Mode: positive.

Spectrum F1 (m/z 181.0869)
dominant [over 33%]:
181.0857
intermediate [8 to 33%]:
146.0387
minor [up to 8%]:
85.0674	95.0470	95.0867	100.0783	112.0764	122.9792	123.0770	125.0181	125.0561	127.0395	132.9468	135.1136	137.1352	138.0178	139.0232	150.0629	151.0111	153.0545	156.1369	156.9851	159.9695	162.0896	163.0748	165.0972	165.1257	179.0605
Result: Ion formula C10H13O3+; adduct and structure open. A better scan would help confirm this. Elutes at 273 s.

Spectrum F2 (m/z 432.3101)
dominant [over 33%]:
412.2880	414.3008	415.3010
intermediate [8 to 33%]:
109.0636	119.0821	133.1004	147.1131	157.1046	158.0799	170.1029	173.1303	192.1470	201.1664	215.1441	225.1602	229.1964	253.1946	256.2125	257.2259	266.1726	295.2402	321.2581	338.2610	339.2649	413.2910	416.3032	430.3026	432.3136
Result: Tentative composition C26H42NO4+. Elutes at 286 s.

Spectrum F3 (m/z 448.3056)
dominant [over 33%]:
412.2874 [C26H38NO3+ (loss of 2 H2O)]
intermediate [8 to 33%]:
159.1172 [C12H15+]	235.0990 [C16H13NO+•]	337.2552 [C24H33O+]	413.2892	414.2976
minor [up to 8%]:
93.0702 [C7H9+]	133.1027	145.0999	157.0983	161.1346	187.1501	199.1479	207.0980	209.1343 [C16H17+]	211.1490 [C16H19+]	213.1634	227.1411	227.1747	245.1969	291.1530	304.1896	332.2245 [C20H30NO3+]	338.2567	350.1612	431.3014	434.2168	448.3101 [C26H42NO5+ precursor]
Result: Tentatively glycocholic acid, CC(CCC(=O)NCC(=O)O)C1CCC2C3C(O)CC4CC(O)CCC4(C)C3CC(O)C12C (C26H43NO6, [M+H-H2O]+). Likely class: Steroids and steroid derivatives. Elutes at 277 s.
Chance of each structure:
glycocholic acid, CC(CCC(=O)NCC(=O)O)C1CCC2C3C(O)CC4CC(O)CCC4(C)C3CC(O)C12C as [M+H-H2O]+ 0.50
7-oxo-glycolithocholate, CC(CCC(=O)NCC(=O)O)C1CCC2C3C(=O)CC4CC(O)CCC4(C)C3CCC12C as [M+H]+ 0.07
not listed 0.43

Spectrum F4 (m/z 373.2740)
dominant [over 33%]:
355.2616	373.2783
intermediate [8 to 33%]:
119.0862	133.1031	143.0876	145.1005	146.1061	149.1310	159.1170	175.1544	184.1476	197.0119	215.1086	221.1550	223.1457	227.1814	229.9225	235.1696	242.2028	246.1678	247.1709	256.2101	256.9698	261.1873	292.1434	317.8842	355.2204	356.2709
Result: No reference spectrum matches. Formula: undetermined. Low-mass fragments fit 159.1170 C12H15+, 119.0862 C9H11+. Elutes at 285 s.

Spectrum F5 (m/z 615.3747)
dominant [over 33%]:
385.3127 [C26H41O2+]	403.3248
intermediate [8 to 33%]:
145.1009 [C11H13+]	253.1966 [C19H25+]	349.2949 [C19H41O5+]	367.3029	386.3166	404.3208	421.3327 [C26H45O4+]	561.3428 [C32H49O8+ (loss of 3 H2O)]	579.3474
minor [up to 8%]:
109.1001	147.1212	149.1333 [C11H17+]	159.1163	173.1341	199.1475	213.1666	227.1852	239.1823	243.2135	254.2045	281.1449	289.2227	350.2913	544.3439	597.3690	613.2925
Result: Ion formula C32H55O11+; adduct and structure open. A better scan would help confirm this. Elutes at 285 s.

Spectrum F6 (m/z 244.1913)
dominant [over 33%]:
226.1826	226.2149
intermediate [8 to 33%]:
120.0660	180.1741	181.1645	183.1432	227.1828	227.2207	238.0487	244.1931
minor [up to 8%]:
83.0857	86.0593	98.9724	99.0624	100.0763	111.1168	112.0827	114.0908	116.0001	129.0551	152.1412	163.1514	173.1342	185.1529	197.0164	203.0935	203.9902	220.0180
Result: Ion formula C13H26NO3+; adduct and structure open. Elutes at 268 s.

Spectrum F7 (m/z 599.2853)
dominant [over 33%]:
299.1389 [C17H19N2O3+]	599.2863 [C34H39N4O6+ precursor]
intermediate [8 to 33%]:
161.1325 [C12H17+]	225.1064	226.1077 [C11H16NO4+]	228.0887 [C10H14NO5+]	240.1277 [C15H16N2O+•]	255.1138 [C15H15N2O2+]	300.1447	301.1212 [C19H15N3O+•]	301.1551 [C17H21N2O3+]	303.1353 [C16H19N2O4+]	582.2554
minor [up to 8%]:
164.0714 [C9H10NO2+]	166.1021	175.0309	185.1042 [C7H13N4O2+]	197.1044 [C8H13N4O2+]	227.1295	241.1347 [C15H17N2O+]	243.1083 [C9H15N4O4+]	257.1223	271.1403 [C11H19N4O4+]	296.1259 [C13H18N3O5+]	332.9804	396.9319	535.5023	580.2053
Result: Tentative composition C34H39N4O6+. A better scan would help confirm this. Elutes at 275 s.
Chance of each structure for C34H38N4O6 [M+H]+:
CN1CCC23c4c5ccc(O)c4OC2C(=NN=C2CCC4(O)C6Cc7ccc(O)c8c7C4(CCN6C)C2O8)CCC3(O)C1C5 0.15
C=CC1=C(C)C(=O)NC1=Cc1[nH]c(Cc2[nH]c(C=C3NC(=O)C(C)=C3C=C)c(C)c2CCC(=O)OC)c(CCC(=O)O)c1C 0.04
C=CC1=C(C)C(=O)NC1=Cc1[nH]c(C(C)c2[nH]c(C=C3NC(=O)C(C)=C3C=C)c(C)c2CCC(=O)O)c(CCC(=O)O)c1C 0.03
C=CC1=C(C)C(=Cc2[nH]c(Cc3[nH]c(C=C4NC(=O)C(C=C)=C4C)c(C)c3CCC(=O)OC)c(CCC(=O)O)c2C)NC1=O 0.03
not listed 0.75

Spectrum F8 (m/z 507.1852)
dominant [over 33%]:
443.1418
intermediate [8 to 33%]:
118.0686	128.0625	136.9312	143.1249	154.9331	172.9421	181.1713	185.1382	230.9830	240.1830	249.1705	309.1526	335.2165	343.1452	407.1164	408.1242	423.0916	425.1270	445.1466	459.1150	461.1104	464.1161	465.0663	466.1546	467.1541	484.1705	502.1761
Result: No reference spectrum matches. Formula: undetermined. Elutes at 263 s.

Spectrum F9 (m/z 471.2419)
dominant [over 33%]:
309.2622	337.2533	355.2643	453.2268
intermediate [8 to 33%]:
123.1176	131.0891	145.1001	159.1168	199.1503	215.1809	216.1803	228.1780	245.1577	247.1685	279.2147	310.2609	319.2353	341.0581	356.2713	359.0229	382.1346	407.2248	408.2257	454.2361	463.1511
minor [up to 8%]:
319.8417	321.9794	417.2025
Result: Ion formula C24H39O7S+; adduct and structure open. Elutes at 283 s.

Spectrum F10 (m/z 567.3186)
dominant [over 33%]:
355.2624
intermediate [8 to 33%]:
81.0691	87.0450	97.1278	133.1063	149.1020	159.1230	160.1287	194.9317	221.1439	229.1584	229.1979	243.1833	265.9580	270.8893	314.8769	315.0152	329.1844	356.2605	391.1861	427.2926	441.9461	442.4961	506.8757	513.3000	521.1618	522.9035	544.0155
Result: Ion formula C30H47O10+; adduct and structure open. A better scan would help confirm this. Elutes at 265 s.

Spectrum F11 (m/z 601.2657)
dominant [over 33%]:
299.1427	601.2673 [C33H37N4O7+ precursor]
intermediate [8 to 33%]:
198.0940	211.0894	225.1062	259.1333 [C16H19O3+]	271.1474	285.1248 [C16H17N2O3+]	287.1315	297.1247 [C17H17N2O3+]	300.1427 [C12H20N4O5+•]	303.1365 [C16H19N2O4+]	371.2986	583.2570 [C33H35N4O6+ (loss of H2O)]	584.2628 [C33H36N4O6+•]	599.2554
minor [up to 8%]:
138.0254	147.1183	182.1057	236.1084 [C16H14NO+]	243.1107	283.1141 [C21H15O+]	288.1427	311.1526	358.9619	464.2111	510.2213	511.2175 [C33H27N4O2+ (loss of H10O5)]
Result: Tentative composition C33H37N4O7+. Likely class: Tetrapyrroles and derivatives. Elutes at 267 s.

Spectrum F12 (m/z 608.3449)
dominant [over 33%]:
414.2982
intermediate [8 to 33%]:
133.0958	142.9355	147.1178 [C11H15+]	156.1282	174.1361	175.0659	184.8779	202.1617	211.1535	213.1649 [C16H21+]	215.1859	218.0959	225.1274 [C16H17O+]	241.9880	248.8923	302.0117	313.8758	323.2455 [C16H35O6+]	330.0461 [C12H12NO10+]	339.2717	340.2660 [C23H34NO+]	386.2173 [C19H32NO7+]	415.2984	445.1578	453.2857 [C25H41O7+]	499.9551	606.3373
Result: Tentative composition C32H50NO10+. Elutes at 282 s.
Chance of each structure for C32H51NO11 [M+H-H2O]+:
Glycochenodeoxycholic acid 3-glucuronide, CC(CCC(=O)NCC(=O)O)C1CCC2C3C(O)CC4CC(OC5OC(C(=O)O)C(O)C(O)C5O)CCC4(C)C3CCC12C 0.21
not listed 0.79

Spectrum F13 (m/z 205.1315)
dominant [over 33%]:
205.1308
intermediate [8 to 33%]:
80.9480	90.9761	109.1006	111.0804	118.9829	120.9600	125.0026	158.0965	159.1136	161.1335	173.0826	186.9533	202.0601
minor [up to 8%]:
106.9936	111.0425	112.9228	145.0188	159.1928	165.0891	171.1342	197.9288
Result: Tentative composition C10H18N2NaO+. Another ion of the same compound would help confirm this. Elutes at 266 s.

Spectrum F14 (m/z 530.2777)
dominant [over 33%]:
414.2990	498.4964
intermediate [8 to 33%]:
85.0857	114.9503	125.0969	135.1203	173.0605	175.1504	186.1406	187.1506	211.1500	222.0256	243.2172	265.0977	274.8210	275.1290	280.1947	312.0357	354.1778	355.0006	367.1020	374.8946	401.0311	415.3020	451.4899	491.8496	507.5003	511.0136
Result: Ion formula C26H44NO8S+; adduct and structure open. A better scan would help confirm this. Elutes at 269 s.

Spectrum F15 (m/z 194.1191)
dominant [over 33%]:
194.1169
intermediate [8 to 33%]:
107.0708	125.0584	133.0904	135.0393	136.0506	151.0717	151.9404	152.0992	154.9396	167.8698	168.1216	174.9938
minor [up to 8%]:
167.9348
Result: Tentative composition C11H16NO2+. A better scan would help confirm this. Elutes at 284 s.

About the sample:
Organism or sample type: Homo sapiens
Mass spectrometer: maXis 4G
Preparation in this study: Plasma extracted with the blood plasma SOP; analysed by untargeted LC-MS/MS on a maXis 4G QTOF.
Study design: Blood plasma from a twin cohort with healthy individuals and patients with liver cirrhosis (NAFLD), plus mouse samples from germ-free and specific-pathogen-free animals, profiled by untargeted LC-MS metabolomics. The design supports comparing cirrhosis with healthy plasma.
Material: blood plasma
Clinical group: liver cirrhosis
Study: Nobel twin study blood plasma
Tags: blood, serum, twins, NAFLD, Cirrhosis
Accession: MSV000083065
